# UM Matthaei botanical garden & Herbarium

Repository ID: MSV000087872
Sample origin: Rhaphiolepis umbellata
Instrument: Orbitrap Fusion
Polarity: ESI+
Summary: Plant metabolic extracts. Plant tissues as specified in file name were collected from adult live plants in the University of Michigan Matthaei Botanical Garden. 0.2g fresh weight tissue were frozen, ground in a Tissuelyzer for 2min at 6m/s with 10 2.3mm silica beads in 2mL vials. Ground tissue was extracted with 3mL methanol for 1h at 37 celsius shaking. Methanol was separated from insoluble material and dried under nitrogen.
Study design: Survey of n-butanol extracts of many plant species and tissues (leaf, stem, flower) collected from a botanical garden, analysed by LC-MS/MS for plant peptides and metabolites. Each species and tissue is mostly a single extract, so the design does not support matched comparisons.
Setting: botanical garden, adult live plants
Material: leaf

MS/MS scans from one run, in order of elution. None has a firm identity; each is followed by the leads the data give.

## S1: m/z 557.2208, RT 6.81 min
# large (25-100%)
281.099 [C12H18NaO6+]; 367.136 [C16H24NaO8+]; 557.219 [C24H38NaO13+ precursor]
# small (0-25%)
140.030; 167.891; 195.064 [C8H12NaO4+]; 207.818; 213.074 [C8H14NaO5+]; 273.818; 296.012; 299.110 [C12H20NaO7+]; 385.148; 406.303; 423.271; 453.173 [C20H30NaO10+]; 471.180; 482.958; 545.072
Interpretation: Likely CC(O)CC(=O)OC(C)CC(=O)OC(C)CC(=O)OC(C)CC(=O)OC(C)CC(=O)OC(C)CC(=O)O (C24H38O13, [M+Na]+). Likely class: Carboxylic acids and derivatives. Confidence 0.77.
Chance of each structure for C24H38O13 [M+Na]+: CC(O)CC(=O)OC(C)CC(=O)OC(C)CC(=O)OC(C)CC(=O)OC(C)CC(=O)OC(C)CC(=O)O, p=77% | none of these, p=23%

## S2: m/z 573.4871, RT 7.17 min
# large (25-100%)
131.070 [C6H11O3+]; 573.487 [C37H65O4+ precursor]
# small (0-25%)
81.070 [C6H9+]; 83.086 [C6H11+]; 85.102 [C6H13+]; 93.070 [C7H9+]; 95.086 [C7H11+]; 97.102 [C7H13+]; 103.076 [C5H11O2+]; 107.086 [C8H11+]; 109.101 [C8H13+]; 119.086 [C9H11+]; 121.102 [C9H13+]; 123.117 [C9H15+]; 132.074; 135.117 [C10H15+]; 239.237 [C16H31O+]; 261.222 [C18H29O+]
Interpretation: Best ion formula, uncertain: C37H65O4+.

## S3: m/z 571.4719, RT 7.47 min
# large (25-100%)
69.071 [C5H9+]; 81.070 [C6H9+]; 83.086 [C6H11+]; 93.070 [C7H9+]; 97.102 [C7H13+]; 121.101 [C9H13+]; 571.472 [C37H63O4+ precursor]
# small (0-25%)
55.055 [C4H7+]; 57.071 [C4H9+]; 67.055 [C5H7+]; 71.086 [C5H11+]; 79.055 [C6H7+]; 95.086 [C7H11+]; 107.086 [C8H11+]; 109.101 [C8H13+]; 111.117 [C8H15+]; 135.117 [C10H15+]; 261.221 [C18H29O+]
Interpretation: Best ion formula, uncertain: C37H63O4+.

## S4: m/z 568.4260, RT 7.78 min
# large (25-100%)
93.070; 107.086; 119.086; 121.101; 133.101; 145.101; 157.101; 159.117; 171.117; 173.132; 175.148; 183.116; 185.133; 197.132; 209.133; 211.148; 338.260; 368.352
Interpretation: Small ions: 173.132 C13H17+, 171.117 C13H15+, 159.117 C12H15+, 157.101 C12H13+, 145.101 C11H13+, 133.101 C10H13+, 121.101 C9H13+, 119.086 C9H11+, 107.086 C8H11+, 93.070 C7H9+.

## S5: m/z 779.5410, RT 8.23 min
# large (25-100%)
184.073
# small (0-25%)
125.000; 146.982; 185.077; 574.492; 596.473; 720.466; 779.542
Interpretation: Probably PC 36:6, C44H76NO8P, as [M+H]+. What was isolated is the M+1 isotope of that ion. Confidence 0.86.

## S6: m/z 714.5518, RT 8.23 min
# large (25-100%)
262.253 [C18H32N+]
# small (0-25%)
81.070; 95.086; 121.101; 233.226 [C17H29+]; 245.226; 250.253 [C17H32N+]; 272.258 [C16H34NO2+]; 280.264 [C18H34NO+]; 504.478 [C33H62NO2+]; 516.478 [C34H62NO2+]; 518.494 [C34H64NO2+]; 534.488 [C34H64NO3+]; 573.490 [C37H65O4+]; 696.544
Interpretation: A weak lead: HexCer 34:2;O3, C40H75NO9, [M+H]+. Confidence 0.63.

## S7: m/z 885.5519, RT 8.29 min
# large (25-100%)
547.234 [C33H31N4O4+]; 606.247 [C35H34N4O6+•]; 607.255 [C35H35N4O6+]
# small (0-25%)
575.230; 579.260 [C34H35N4O5+]; 857.554; 885.552 [C55H73N4O6+ precursor]
Interpretation: [M+H]+ of C55H72N4O6; a weak lead is Pheophytin-b, C=Cc1c(C)c2cc3nc(c4c5[nH]c(cc6nc(cc1[nH]2)C(C=O)=C6CC)c(C)c5C(=O)C4C(=O)OC)C(CCC(=O)OCC=C(C)CCCC(C)CCCC(C)CCCC(C)C)C3C or something close to it. Likely class: Tetrapyrroles and derivatives. Confidence 0.67.
Chance of each structure for C55H72N4O6 [M+H]+: Pheophytin-b, C=Cc1c(C)c2cc3nc(c4c5[nH]c(cc6nc(cc1[nH]2)C(C=O)=C6CC)c(C)c5C(=O)C4C(=O)OC)C(CCC(=O)OCC=C(C)CCCC(C)CCCC(C)CCCC(C)C)C3C, p=67% | none of these, p=33%
